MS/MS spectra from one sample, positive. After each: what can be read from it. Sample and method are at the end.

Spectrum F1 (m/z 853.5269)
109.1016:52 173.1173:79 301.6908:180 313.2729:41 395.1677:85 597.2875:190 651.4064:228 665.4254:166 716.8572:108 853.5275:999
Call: Fragments with one fitting formula: 173.1173 C9H17O3+, 109.1016 C8H13+. Formula: undetermined. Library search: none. Eluted at 737 s.

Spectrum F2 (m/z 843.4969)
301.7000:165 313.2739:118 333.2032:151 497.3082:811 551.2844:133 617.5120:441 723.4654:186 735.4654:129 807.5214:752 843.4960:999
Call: Mass differences fit HCl to 807.5214. Formula: undetermined. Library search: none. Eluted at 737 s.

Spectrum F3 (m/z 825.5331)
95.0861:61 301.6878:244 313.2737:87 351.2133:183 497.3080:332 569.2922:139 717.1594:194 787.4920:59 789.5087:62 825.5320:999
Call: Fragments with one fitting formula: 95.0861 C7H11+. Formula: undetermined. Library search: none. Eluted at 742 s.

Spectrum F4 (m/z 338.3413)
57.0706:133[C4H9+] 69.0706:203[C5H9+] 71.0862:113[C5H11+] 81.0705:109[C6H9+] 83.0861:244[C6H11+] 95.0860:143[C7H11+] 97.1016:216[C7H13+] 303.3045:186[C22H39+ (H2O + NH3 lost)] 321.3150:258[C22H41O+ (NH3 lost)] 338.3414:999[C22H44NO+ precursor]
Call: C22H44NO+; most likely C22H43NO as [M+H]+. No structure assigned. Likely class: Fatty Acyls. Eluted at 742 s.

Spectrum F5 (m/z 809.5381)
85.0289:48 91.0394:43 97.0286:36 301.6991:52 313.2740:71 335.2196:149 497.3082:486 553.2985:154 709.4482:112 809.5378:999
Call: Fragments with one fitting formula: 97.0286 C5H5O2+, 91.0394 C3H7O3+, 85.0289 C4H5O2+. Formula: undetermined. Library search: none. Eluted at 743 s.

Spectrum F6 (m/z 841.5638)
243.0841:59[C9H16NaO6+] 301.6937:186 313.2738:172[C19H37O3+] 367.2081:64 367.2453:332[C19H36NaO5+] 497.3083:496[C25H46NaO8+] 585.3264:162[C28H50NaO11+] 615.4940:58 716.8267:106 841.5671:999[C44H82NaO13+ precursor]
Call: C44H82NaO13+; most likely C44H82O13 as [M+Na]+. No structure assigned. Eluted at 743 s.

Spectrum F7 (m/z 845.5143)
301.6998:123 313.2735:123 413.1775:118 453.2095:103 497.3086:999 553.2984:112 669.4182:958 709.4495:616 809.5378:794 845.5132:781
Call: Formula: undetermined. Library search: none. Eluted at 744 s.

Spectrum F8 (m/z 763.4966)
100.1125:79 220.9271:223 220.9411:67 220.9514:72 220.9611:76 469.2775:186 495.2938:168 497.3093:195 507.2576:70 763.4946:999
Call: Fragments with one fitting formula: 100.1125 C6H14N+. Formula: undetermined. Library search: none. Eluted at 747 s.

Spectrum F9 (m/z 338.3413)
57.0706:137[C4H9+] 69.0706:213[C5H9+] 81.0705:118[C6H9+] 83.0861:243[C6H11+] 95.0860:148[C7H11+] 97.1016:226[C7H13+] 215.2080:138 303.3042:155[C22H39+ (H2O + NH3 lost)] 321.3151:235[C22H41O+ (NH3 lost)] 338.3415:999[C22H44NO+ precursor]
Call: Tentatively the lipid FA 22:1 amide (C22H43NO, [M+H]+). Eluted at 749 s.

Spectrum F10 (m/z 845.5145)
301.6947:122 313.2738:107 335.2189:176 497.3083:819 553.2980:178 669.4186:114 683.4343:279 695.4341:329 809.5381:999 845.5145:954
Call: Mass differences fit HCl to 809.5381. Formula: undetermined. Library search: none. Eluted at 750 s.

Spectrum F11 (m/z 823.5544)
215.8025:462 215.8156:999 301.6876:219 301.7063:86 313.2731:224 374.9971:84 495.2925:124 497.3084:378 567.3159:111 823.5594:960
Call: Tentative composition C44H80NaO12+. This ion alone may not settle the call. Eluted at 754 s.

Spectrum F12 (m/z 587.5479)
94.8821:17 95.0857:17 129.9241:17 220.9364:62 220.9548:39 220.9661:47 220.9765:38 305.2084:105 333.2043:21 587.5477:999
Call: The ion is C36H72N2NaO2+. This ion alone may not settle the call. Eluted at 755 s.

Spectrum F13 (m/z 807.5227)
57.0706:41[C4H9+] 301.6814:50 301.7023:94 313.2734:71[C19H37O3+] 333.2033:306[C18H30NaO4+] 497.3084:315[C25H46NaO8+] 551.2825:157[C27H44NaO10+] 553.2984:42[C27H46NaO10+] 605.4024:42[C33H58NaO8+] 807.5213:999[C43H76NaO12+ precursor]
Call: Tentative composition C43H76NaO12+. Eluted at 758 s.

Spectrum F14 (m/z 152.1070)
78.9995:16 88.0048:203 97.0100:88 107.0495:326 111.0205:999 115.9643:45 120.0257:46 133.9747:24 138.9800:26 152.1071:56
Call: Tentative composition C9H14NO+. Some main peaks are unassigned, so the spectrum may be mixed. Eluted at 758 s.

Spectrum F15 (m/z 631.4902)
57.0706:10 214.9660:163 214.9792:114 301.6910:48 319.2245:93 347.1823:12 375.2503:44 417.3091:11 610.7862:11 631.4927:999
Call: The ion is C37H68NaO6+. This scan alone may not settle the call. Eluted at 759 s.

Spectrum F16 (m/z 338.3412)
57.0706:92[C4H9+] 69.0705:130[C5H9+] 81.0704:95[C6H9+] 83.0861:174[C6H11+] 95.0859:97[C7H11+] 97.1016:158[C7H13+] 256.2632:248[C16H34NO+ (C6H10 lost)] 303.3043:111[C22H39+ (H2O + NH3 lost)] 321.3150:171[C22H41O+ (NH3 lost)] 338.3413:999[C22H44NO+ precursor]
Call: Tentatively the lipid FA 22:1 amide (C22H43NO, [M+H]+). Eluted at 761 s.

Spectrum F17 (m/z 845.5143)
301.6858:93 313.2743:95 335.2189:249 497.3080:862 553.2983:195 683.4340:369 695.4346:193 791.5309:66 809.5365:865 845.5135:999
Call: Formula: undetermined. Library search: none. Eluted at 761 s.

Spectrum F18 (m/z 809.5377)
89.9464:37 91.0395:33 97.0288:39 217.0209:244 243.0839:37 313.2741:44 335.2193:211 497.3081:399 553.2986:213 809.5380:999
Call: Fragments with one fitting formula: 97.0288 C5H5O2+, 91.0395 C3H7O3+. Formula: undetermined. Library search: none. Eluted at 763 s.

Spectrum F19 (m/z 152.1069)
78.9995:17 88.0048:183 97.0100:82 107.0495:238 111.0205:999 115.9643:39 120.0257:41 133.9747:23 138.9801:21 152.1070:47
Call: Tentative composition C9H14NO+. Some main peaks are unassigned, so the spectrum may be mixed. Eluted at 767 s.

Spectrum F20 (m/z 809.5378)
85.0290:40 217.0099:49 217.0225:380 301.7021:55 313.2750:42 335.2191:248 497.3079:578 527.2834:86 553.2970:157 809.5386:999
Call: Formula: undetermined. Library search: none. Eluted at 769 s.

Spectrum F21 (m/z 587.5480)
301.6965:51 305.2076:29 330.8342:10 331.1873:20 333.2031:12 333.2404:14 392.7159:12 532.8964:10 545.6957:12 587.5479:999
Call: The ion is C36H72N2NaO2+. This ion alone may not settle the call. Eluted at 769 s.

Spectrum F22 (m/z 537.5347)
86.8684:13 93.9735:13 225.1102:20 281.2949:351[C18H37N2+] 282.2789:999[C18H36NO+] 299.3054:288[C18H39N2O+] 301.6859:64 301.7070:24 445.7823:14 537.5334:195[C34H69N2O2+ precursor]
Call: [M+H]+ of C34H68N2O2; probably N-[2-(hexadecanoylamino)ethyl]hexadecanamide, CCCCCCCCCCCCCCCC(=O)NCCNC(=O)CCCCCCCCCCCCCCC or a near isomer. Eluted at 769 s.
Chance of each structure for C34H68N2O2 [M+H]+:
  N-[2-(hexadecanoylamino)ethyl]hexadecanamide, CCCCCCCCCCCCCCCC(=O)NCCNC(=O)CCCCCCCCCCCCCCC, p=0.72
  2-hexyl-N-[2-(2-hexyldecanoylamino)ethyl]decanamide, CCCCCCCCC(CCCCCC)C(=O)NCCNC(=O)C(CCCCCC)CCCCCCCC, p=0.04
  not listed, p=0.24

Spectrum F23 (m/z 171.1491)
55.0550:9 72.0451:246[C3H6NO+ (C6H13N lost)] 83.0861:55[C6H11+ (C3H8N2O lost)] 89.0715:491[C3H9N2O+ (C6H10 lost)] 100.1125:31[C6H14N+ (C3H5NO lost)] 130.1591:15 171.1491:999[C9H19N2O+ precursor]
Call: C9H19N2O+; most likely C9H18N2O as [M+H]+. No structure assigned. Eluted at 770 s.
Chance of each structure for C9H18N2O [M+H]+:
  3-Cyclohexyl-1,1-dimethylurea, CN(C)C(=O)NC1CCCCC1, p=0.28
  not listed, p=0.72

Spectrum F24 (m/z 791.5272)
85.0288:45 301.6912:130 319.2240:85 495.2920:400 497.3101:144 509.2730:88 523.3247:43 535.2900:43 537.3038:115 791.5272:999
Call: Fragments with one fitting formula: 85.0288 C4H5O2+. Formula: undetermined. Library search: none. Eluted at 770 s.

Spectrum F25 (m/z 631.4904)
57.0707:23[C4H9+] 219.9654:158 301.6917:39 313.2737:43[C19H37O3+] 319.2242:323[C18H32NaO3+] 375.2505:70[C21H36NaO4+] 410.7639:21 427.0725:21 585.5294:29 631.4946:999[C37H68NaO6+ precursor]
Call: Tentative composition C37H68NaO6+. Eluted at 771 s.

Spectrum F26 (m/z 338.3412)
57.0706:115[C4H9+] 69.0705:165[C5H9+] 81.0705:112[C6H9+] 83.0861:212[C6H11+] 95.0860:125[C7H11+] 97.1016:213[C7H13+] 256.2633:159[C16H34NO+ (C6H10 lost)] 303.3043:146[C22H39+ (H2O + NH3 lost)] 321.3149:225[C22H41O+ (NH3 lost)] 338.3414:999[C22H44NO+ precursor]
Call: C22H44NO+; most likely C22H43NO as [M+H]+. No structure assigned. Likely class: Fatty Acyls. Eluted at 772 s.

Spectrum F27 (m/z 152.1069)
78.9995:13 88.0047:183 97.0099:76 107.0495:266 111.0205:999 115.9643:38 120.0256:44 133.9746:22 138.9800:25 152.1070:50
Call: Tentative composition C9H14NO+. Some main peaks are unassigned, so the spectrum may be mixed. Eluted at 774 s.

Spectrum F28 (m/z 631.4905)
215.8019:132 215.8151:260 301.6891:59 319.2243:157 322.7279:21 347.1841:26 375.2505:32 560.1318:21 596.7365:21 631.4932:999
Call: The ion is C37H68NaO6+. Eluted at 777 s.

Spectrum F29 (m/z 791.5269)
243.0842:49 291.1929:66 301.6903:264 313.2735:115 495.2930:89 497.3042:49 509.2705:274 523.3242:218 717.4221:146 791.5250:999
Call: Formula: undetermined. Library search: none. Eluted at 777 s.

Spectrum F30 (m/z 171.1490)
55.0550:14 72.0451:250[C3H6NO+ (C6H13N lost)] 83.0861:52[C6H11+ (C3H8N2O lost)] 89.0714:487[C3H9N2O+ (C6H10 lost)] 100.1124:40[C6H14N+ (C3H5NO lost)] 130.1227:6 130.1593:15 171.1491:999[C9H19N2O+ precursor]
Call: C9H19N2O+; most likely C9H18N2O as [M+H]+. No structure assigned. Eluted at 781 s.
Chance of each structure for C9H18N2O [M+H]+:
  3-Cyclohexyl-1,1-dimethylurea, CN(C)C(=O)NC1CCCCC1, p=0.28
  not listed, p=0.72

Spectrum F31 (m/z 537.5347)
174.1963:13 215.0659:384 218.0950:14 281.2949:275[C18H37N2+] 282.2789:999[C18H36NO+] 299.3051:263 301.6931:50 306.8094:14 408.2924:18 537.5345:200[C34H69N2O2+ precursor]
Call: [M+H]+ of C34H68N2O2; probably N-[2-(hexadecanoylamino)ethyl]hexadecanamide, CCCCCCCCCCCCCCCC(=O)NCCNC(=O)CCCCCCCCCCCCCCC or a near isomer. Eluted at 781 s.
Chance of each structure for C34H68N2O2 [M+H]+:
  N-[2-(hexadecanoylamino)ethyl]hexadecanamide, CCCCCCCCCCCCCCCC(=O)NCCNC(=O)CCCCCCCCCCCCCCC, p=0.71
  2-hexyl-N-[2-(2-hexyldecanoylamino)ethyl]decanamide, CCCCCCCCC(CCCCCC)C(=O)NCCNC(=O)C(CCCCCC)CCCCCCCC, p=0.04
  not listed, p=0.25

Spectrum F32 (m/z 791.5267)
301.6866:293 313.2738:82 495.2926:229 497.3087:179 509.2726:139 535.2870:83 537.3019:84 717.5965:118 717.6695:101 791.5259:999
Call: Formula: undetermined. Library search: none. Eluted at 783 s.

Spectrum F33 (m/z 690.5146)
60.0451:74[C2H6NO+] 81.0704:43[C6H9+] 83.0861:33 95.0860:45[C7H11+] 216.1957:112[C12H26NO2+] 266.2840:194[C18H36N+] 284.2946:238[C18H38NO+] 464.4465:73[C30H58NO2+] 482.4565:999[C30H60NO3+] 500.4671:394[C30H62NO4+ (C7H10O6 lost)]
Call: Probably HexCer 31:1;O4, C37H71NO10, as [M+H]+. Eluted at 785 s.

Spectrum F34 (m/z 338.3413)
57.0706:108[C4H9+] 69.0705:170[C5H9+] 81.0704:122[C6H9+] 83.0861:223[C6H11+] 95.0860:129[C7H11+] 97.1016:213[C7H13+] 111.1171:115[C8H15+] 303.3043:158[C22H39+ (H2O + NH3 lost)] 321.3149:229[C22H41O+ (NH3 lost)] 338.3413:999[C22H44NO+ precursor]
Call: C22H44NO+; most likely C22H43NO as [M+H]+. No structure assigned. Eluted at 785 s.

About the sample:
Study organism: Synechococcus and Environmental
MS platform: Q-Exactive HF
Preparation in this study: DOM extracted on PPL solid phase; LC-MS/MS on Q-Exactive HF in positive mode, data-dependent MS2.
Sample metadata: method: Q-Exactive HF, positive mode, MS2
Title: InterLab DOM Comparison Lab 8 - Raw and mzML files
